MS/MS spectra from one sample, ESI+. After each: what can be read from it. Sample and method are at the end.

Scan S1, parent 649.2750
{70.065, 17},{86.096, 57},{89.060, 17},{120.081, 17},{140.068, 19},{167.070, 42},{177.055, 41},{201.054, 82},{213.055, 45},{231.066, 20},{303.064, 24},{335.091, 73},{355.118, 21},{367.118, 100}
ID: Ion C35H41N2O10+, likely [M+H]+ of C35H40N2O10; structure open. Observed at 3.5 min.
Candidates for C35H40N2O10 [M+H]+, with the chance of each: 0.10 COc1cc(C=CC(=O)NCCCCNC(=O)C=Cc2cc(OC)c3c(c2)C(CO)C(c2cc(OC)c(O)c(OC)c2)O3)ccc1O (in silico); 0.90 something else
Fragment ions: 70.065: C4H8N+; 86.096: C5H12N+; 167.070: C9H11O3+; 177.055: C10H9O3+; 201.054: C12H9O3+; 213.055: C13H9O3+; 231.066: C13H11O4+; 303.064: C19H11O4+; 335.091: C20H15O5+; 355.118: C20H19O6+; 367.118: C21H19O6+

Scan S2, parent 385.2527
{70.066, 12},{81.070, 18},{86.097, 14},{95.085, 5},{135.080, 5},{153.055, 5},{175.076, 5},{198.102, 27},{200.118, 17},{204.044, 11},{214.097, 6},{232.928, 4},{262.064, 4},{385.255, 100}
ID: Small ions: 95.085 C7H11+, 86.097 C5H12N+, 81.070 C6H9+, 70.066 C4H8N+. Observed at 3.6 min.

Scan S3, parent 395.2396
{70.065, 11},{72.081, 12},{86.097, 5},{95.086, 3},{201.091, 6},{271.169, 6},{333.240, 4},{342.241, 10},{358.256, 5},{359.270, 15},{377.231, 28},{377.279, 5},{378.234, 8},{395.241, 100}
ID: Precursor loses H2O to 377.231. Small ions: 95.086 C7H11+, 86.097 C5H12N+, 72.081 C4H10N+, 70.065 C4H8N+. Observed at 3.5 min.

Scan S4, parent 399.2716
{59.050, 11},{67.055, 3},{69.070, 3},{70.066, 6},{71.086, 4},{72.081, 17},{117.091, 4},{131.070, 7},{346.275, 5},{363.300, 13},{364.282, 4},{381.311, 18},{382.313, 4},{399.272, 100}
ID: Small ions: 72.081 C4H10N+, 71.086 C5H11+, 70.066 C4H8N+, 69.070 C5H9+, 67.055 C5H7+, 59.050 C3H7O+. Observed at 3.5 min.

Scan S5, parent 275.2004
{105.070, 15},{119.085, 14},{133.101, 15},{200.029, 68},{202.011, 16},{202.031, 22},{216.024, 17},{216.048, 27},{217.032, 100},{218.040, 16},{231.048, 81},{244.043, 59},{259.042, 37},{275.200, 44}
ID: Ion formula C18H27O2+; adduct and structure open. A better scan would help confirm this. Some main peaks are unassigned, so the spectrum may be mixed. Observed at 3.6 min.

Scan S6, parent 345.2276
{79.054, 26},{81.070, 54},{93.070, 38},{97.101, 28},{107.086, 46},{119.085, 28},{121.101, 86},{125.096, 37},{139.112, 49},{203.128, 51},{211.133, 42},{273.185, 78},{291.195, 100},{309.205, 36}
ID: Precursor loses 3 H2O to 291.195. Small ions: 121.101 C9H13+, 119.085 C9H11+, 107.086 C8H11+, 97.101 C7H13+, 93.070 C7H9+, 81.070 C6H9+, 79.054 C6H7+. Observed at 3.5 min.

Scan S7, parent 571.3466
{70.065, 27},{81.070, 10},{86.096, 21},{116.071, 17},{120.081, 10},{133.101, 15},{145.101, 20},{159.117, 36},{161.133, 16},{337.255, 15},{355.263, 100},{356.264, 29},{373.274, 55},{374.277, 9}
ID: Small ions: 161.133 C12H17+, 159.117 C12H15+, 145.101 C11H13+, 133.101 C10H13+, 116.071 C5H10NO2+, 86.096 C5H12N+, 81.070 C6H9+, 70.065 C4H8N+. Observed at 3.6 min.

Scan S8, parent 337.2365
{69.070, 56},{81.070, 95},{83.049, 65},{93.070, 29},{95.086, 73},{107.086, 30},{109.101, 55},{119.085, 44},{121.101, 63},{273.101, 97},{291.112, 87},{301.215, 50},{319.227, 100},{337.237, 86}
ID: Precursor loses H2O to 319.227, 2 H2O to 301.215. Small ions: 121.101 C9H13+, 119.085 C9H11+, 109.101 C8H13+, 107.086 C8H11+, 95.086 C7H11+, 93.070 C7H9+, 81.070 C6H9+, 69.070 C5H9+. Observed at 3.5 min.

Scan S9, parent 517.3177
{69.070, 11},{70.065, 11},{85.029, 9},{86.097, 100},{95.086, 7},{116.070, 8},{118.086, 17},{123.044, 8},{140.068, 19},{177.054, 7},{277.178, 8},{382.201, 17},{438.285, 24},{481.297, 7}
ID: Small ions: 118.086 C5H12NO2+, 116.070 C5H10NO2+, 95.086 C7H11+, 86.097 C5H12N+, 85.029 C4H5O2+, 70.065 C4H8N+, 69.070 C5H9+. Observed at 3.6 min.

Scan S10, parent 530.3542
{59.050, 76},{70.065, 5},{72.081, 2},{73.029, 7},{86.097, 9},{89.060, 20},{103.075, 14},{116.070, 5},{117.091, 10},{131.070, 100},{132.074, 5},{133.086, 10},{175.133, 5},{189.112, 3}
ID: Tentative composition C24H52NO11+. Observed at 3.6 min.
Fragment ions: 59.050: C3H7O+; 73.029: C3H5O2+; 89.060: C4H9O2+; 103.075: C5H11O2+; 117.091: C6H13O2+; 131.070: C6H11O3+; 133.086: C6H13O3+; 175.133: C9H19O3+

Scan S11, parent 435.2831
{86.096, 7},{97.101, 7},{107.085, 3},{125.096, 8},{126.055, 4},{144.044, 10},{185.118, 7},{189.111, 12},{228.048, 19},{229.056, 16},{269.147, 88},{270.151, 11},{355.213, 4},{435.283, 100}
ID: Small ions: 97.101 C7H13+, 86.096 C5H12N+. Observed at 3.6 min.

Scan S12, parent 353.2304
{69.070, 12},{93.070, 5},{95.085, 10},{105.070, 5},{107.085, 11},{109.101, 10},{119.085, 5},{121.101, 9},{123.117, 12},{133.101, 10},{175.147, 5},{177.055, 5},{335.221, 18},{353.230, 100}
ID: Precursor loses H2O to 335.221. Small ions: 133.101 C10H13+, 123.117 C9H15+, 121.101 C9H13+, 119.085 C9H11+, 109.101 C8H13+, 107.085 C8H11+, 105.070 C8H9+, 95.085 C7H11+, 93.070 C7H9+, 69.070 C5H9+. Observed at 3.5 min.

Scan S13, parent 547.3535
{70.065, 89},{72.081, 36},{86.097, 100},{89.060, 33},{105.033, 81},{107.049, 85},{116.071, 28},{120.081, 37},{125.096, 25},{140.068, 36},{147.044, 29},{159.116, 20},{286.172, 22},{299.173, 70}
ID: Small ions: 116.071 C5H10NO2+, 89.060 C4H9O2+, 86.097 C5H12N+, 72.081 C4H10N+, 70.065 C4H8N+. Ranked ion formulas (unconfirmed): C34H47N2O4+ (score 0.18, explains 84%). Observed at 3.6 min.

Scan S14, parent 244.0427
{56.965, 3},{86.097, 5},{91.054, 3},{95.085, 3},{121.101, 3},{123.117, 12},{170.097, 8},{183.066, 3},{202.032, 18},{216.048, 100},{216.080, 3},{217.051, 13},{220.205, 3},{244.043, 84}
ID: Precursor loses CO to 216.048, C2H2O to 202.032. Ranked ion formulas (unconfirmed): C13H10NO2S+ (score 0.18, explains 38%); C7H11NNaO7+ (score 0.12, explains 42%). Observed at 3.6 min.

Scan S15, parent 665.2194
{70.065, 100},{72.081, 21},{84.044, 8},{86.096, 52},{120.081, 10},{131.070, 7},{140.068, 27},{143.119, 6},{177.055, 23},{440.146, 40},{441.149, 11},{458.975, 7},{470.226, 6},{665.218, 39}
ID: Small ions: 86.096 C5H12N+, 84.044 C4H6NO+, 72.081 C4H10N+, 70.065 C4H8N+. Observed at 3.7 min.

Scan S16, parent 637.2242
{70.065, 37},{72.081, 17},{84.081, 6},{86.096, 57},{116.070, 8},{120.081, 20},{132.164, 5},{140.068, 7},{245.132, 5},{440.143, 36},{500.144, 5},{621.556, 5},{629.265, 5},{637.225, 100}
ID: Small ions: 116.070 C5H10NO2+, 86.096 C5H12N+, 84.081 C5H10N+, 72.081 C4H10N+, 70.065 C4H8N+. Observed at 3.4 min.

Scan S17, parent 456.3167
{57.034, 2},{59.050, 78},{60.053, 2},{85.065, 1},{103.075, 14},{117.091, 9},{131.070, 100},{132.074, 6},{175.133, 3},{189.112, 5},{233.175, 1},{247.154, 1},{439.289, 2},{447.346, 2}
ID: Ion C21H46NO9+, likely [M+NH4]+ of C21H42O9; structure open. A better scan would help confirm this. Observed at 3.7 min.
Candidates for C21H42O9 [M+NH4]+, with the chance of each: 0.13 CC(O)COC(C)COC(C)COC(C)COC(C)COC(C)COC(C)C(=O)O (in silico); 0.04 CC(O)COC(C)COC(C)COC(C)COC(C)COC(C)COCCC(=O)O; 0.83 something else
Fragment ions: 59.050: C3H7O+; 103.075: C5H11O2+; 117.091: C6H13O2+; 131.070: C6H11O3+; 189.112: C9H17O4+

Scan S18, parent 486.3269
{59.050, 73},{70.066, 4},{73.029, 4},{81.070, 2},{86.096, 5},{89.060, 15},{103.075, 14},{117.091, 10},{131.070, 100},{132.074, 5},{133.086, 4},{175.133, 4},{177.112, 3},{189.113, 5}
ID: Tentative composition C22H48NO10+. This spectrum alone may not be enough to confirm it. Observed at 3.5 min.
Fragment ions: 59.050: C3H7O+; 89.060: C4H9O2+; 103.075: C5H11O2+; 117.091: C6H13O2+; 131.070: C6H11O3+; 133.086: C6H13O3+; 189.113: C9H17O4+

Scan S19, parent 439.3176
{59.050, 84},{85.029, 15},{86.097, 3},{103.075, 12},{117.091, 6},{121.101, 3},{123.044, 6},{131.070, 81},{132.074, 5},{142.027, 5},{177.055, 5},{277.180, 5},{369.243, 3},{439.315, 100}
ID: Small ions: 85.029 C4H5O2+, 59.050 C3H7O+. Ranked ion formulas (unconfirmed): C24H43N2O5+ (score 0.25, explains 82%); C29H43O3+ (score 0.14, explains 76%). Observed at 3.7 min.

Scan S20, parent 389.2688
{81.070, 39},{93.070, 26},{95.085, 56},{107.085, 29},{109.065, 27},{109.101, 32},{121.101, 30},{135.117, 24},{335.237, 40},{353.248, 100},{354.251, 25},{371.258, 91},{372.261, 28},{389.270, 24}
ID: Precursor loses H2O to 371.258, 2 H2O to 353.248, 3 H2O to 335.237. Small ions: 135.117 C10H15+, 121.101 C9H13+, 109.101 C8H13+, 107.085 C8H11+, 95.085 C7H11+, 93.070 C7H9+, 81.070 C6H9+. Observed at 3.6 min.

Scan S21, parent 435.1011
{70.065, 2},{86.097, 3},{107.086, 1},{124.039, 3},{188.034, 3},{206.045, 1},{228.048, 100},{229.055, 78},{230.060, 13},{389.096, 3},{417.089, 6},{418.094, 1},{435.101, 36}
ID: Ranked ion formulas (unconfirmed): C23H19N2O5S+ (score 0.37, explains 97%). Observed at 3.6 min.

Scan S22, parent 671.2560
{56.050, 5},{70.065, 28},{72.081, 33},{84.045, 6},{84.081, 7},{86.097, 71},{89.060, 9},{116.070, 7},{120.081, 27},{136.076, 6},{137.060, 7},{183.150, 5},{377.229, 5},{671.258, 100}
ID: Ion C35H40N2NaO10+, likely [M+Na]+ of C35H40N2O10; structure open. Another ion of the same compound would help confirm this. Observed at 3.5 min.
Fragment ions: 56.050: C3H6N+; 70.065: C4H8N+; 72.081: C4H10N+; 84.045: C4H6NO+; 84.081: C5H10N+; 86.097: C5H12N+; 116.070: C5H10NO2+; 136.076: C8H10NO+; 137.060: C8H9O2+; 183.150: C10H19N2O+; 671.258: C35H40N2NaO10+ precursor

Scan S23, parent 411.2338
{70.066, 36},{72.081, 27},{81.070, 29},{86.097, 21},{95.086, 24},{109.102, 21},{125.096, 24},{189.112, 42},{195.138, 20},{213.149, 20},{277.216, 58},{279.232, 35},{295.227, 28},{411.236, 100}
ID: Small ions: 109.102 C8H13+, 95.086 C7H11+, 86.097 C5H12N+, 81.070 C6H9+, 72.081 C4H10N+, 70.066 C4H8N+. Observed at 3.4 min.

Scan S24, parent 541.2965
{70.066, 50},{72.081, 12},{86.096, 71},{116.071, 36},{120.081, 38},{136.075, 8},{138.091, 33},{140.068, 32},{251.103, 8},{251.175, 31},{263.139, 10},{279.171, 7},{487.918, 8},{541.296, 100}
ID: Small ions: 116.071 C5H10NO2+, 86.096 C5H12N+, 72.081 C4H10N+, 70.066 C4H8N+. Observed at 3.5 min.

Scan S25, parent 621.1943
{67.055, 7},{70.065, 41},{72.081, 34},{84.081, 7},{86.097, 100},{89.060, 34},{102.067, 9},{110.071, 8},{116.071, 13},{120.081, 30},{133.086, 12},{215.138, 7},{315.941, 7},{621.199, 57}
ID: Small ions: 116.071 C5H10NO2+, 89.060 C4H9O2+, 86.097 C5H12N+, 84.081 C5H10N+, 72.081 C4H10N+, 70.065 C4H8N+, 67.055 C5H7+. Observed at 3.5 min.

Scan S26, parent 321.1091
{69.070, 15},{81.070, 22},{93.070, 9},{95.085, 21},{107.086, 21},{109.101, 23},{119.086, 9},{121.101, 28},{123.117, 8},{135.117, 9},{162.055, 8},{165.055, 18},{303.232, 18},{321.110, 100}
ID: Small ions: 135.117 C10H15+, 123.117 C9H15+, 121.101 C9H13+, 119.086 C9H11+, 109.101 C8H13+, 107.086 C8H11+, 95.085 C7H11+, 93.070 C7H9+, 81.070 C6H9+, 69.070 C5H9+. Ranked ion formulas (unconfirmed): C13H22O7P+ (score 0.34, explains 90%); C15H17N2O6+ (score 0.08, explains 94%). Observed at 3.6 min.

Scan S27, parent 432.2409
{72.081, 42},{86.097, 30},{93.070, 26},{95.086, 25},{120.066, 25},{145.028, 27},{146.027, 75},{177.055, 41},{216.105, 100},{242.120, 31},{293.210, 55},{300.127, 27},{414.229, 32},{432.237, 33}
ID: Ion C21H38NO6S+, likely [M+H]+ of C21H37NO6S; structure open. Observed at 3.6 min.
Fragment ions: 72.081: C4H10N+; 86.097: C5H12N+; 93.070: C7H9+; 95.086: C7H11+; 145.028: C9H5O2+; 146.027: C5H8NO2S+; 177.055: C10H9O3+; 216.105: C10H18NO2S+; 242.120: C12H20NO2S+ (loss of C9H18O4); 293.210: C18H29O3+ (loss of C3H9NO3S); 300.127: C14H22NO4S+ (loss of C7H16O2); 414.229: C21H36NO5S+ (loss of H2O); 432.237: C21H38NO6S+ precursor

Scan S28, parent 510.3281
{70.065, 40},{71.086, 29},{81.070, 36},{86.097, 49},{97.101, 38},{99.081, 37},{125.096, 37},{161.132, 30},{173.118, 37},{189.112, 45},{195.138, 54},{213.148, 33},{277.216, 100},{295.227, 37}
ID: Ion formula C24H48NO10+; adduct and structure open. A better scan would help confirm this. Observed at 3.4 min.
Fragment ions: 71.086: C5H11+; 81.070: C6H9+; 97.101: C7H13+; 99.081: C6H11O+; 125.096: C8H13O+; 161.132: C12H17+; 173.118: C9H17O3+; 189.112: C9H17O4+; 195.138: C12H19O2+; 213.148: C12H21O3+; 277.216: C18H29O2+

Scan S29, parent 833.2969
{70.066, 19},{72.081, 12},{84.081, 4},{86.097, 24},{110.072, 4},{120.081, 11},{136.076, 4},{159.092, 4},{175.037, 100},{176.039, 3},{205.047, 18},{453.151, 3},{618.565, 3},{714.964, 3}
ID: Small ions: 86.097 C5H12N+, 72.081 C4H10N+, 70.066 C4H8N+. Observed at 3.6 min.

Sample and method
Sample origin: Mus musculus
Mass spectrometer: Q Exactive
Run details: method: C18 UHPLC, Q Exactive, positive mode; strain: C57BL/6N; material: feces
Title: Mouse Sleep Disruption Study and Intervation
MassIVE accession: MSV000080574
